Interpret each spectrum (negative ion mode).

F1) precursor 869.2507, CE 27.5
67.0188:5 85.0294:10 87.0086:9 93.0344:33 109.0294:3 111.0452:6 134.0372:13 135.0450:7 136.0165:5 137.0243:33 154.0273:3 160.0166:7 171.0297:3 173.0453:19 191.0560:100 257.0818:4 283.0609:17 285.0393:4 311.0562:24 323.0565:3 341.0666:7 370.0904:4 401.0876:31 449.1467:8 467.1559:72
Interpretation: By mass alone: 111.0452 C6H7O2-, 93.0344 C6H5O-, 87.0086 C3H3O3-, 85.0294 C4H5O2-. Commonly read as 93.0344 (phenolate), though other structures fit. Formula: undetermined. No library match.

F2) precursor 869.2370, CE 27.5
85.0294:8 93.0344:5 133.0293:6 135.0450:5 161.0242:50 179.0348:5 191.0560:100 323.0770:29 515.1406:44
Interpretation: Best ion formula, uncertain: C38H45O23-.
Assigned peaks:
- m/z 85.0294 C4H5O2-
- m/z 93.0344 C6H5O-
- m/z 133.0293 C8H5O2-
- m/z 135.0450 C8H7O2-
- m/z 161.0242 C9H5O3-
- m/z 179.0348 C9H7O4-
- m/z 191.0560 C7H11O6-
- m/z 323.0770 C15H15O8-
- m/z 515.1406 C22H27O14-

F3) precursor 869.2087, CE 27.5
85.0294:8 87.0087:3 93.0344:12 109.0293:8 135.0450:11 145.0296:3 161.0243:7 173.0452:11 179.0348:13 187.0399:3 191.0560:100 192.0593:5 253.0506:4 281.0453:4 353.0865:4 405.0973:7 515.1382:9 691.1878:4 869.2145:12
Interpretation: Best ion formula, uncertain: C41H41O21-.
Assigned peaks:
- m/z 85.0294 C4H5O2-
- m/z 93.0344 C6H5O-
- m/z 109.0293 C6H5O2-
- m/z 135.0450 C8H7O2-
- m/z 161.0243 C9H5O3-
- m/z 173.0452 C7H9O5-
- m/z 179.0348 C9H7O4-
- m/z 191.0560 C7H11O6-
- m/z 253.0506 C15H9O4-
- m/z 281.0453 C16H9O5-
- m/z 353.0865 C16H17O9-
- m/z 405.0973 C23H17O7-
- m/z 515.1382 C22H27O14-
- m/z 869.2145 C41H41O21- precursor

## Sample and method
Study organism: Nerium oleander
MS platform: Q Exactive
Project: Reference metabolome of Nerium oleander, several tissues, redundant spectra removed
